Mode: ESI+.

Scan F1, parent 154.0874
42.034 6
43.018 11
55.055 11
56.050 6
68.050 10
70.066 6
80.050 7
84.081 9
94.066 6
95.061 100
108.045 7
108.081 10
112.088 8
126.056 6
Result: Ion formula C8H12NO2+; adduct and structure open. Much of the strong signal is not assigned to this ion. Collision energy 80.

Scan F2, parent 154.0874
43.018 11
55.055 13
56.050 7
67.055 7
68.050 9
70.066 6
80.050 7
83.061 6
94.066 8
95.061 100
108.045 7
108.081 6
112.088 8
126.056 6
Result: Ion formula C8H12NO2+; adduct and structure open. Much of the strong signal is not assigned to this ion. Collision energy 80.

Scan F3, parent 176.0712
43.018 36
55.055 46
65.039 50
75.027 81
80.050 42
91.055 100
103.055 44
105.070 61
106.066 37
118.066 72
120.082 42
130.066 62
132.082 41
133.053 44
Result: Tentatively 7-Amino-4-methylcoumarin, Cc1cc(=O)oc2cc(N)ccc12 (C10H9NO2, [M+H]+). Collision energy 90.
Structure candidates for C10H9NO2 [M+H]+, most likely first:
7-Amino-4-methylcoumarin, Cc1cc(=O)oc2cc(N)ccc12 61%
none of these 39%
Peak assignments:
m/z 133.053 C8H7NO+•
m/z 132.082 C9H10N+
m/z 130.066 C9H8N+
m/z 120.082 C8H10N+
m/z 118.066 C8H8N+
m/z 106.066 C7H8N+
m/z 105.070 C8H9+
m/z 103.055 C8H7+
m/z 91.055 C7H7+
m/z 80.050 C5H6N+
m/z 65.039 C5H5+
m/z 55.055 C4H7+
m/z 43.018 C2H3O+

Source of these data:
Mass spectrometer: Thermo Orbitrap Exploris 480
Preparation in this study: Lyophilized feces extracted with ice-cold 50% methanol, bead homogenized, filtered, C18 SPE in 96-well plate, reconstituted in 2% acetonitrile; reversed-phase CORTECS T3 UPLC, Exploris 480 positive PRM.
Material: feces
Extract: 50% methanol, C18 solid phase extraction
Clinical group: ME/CFS patient
This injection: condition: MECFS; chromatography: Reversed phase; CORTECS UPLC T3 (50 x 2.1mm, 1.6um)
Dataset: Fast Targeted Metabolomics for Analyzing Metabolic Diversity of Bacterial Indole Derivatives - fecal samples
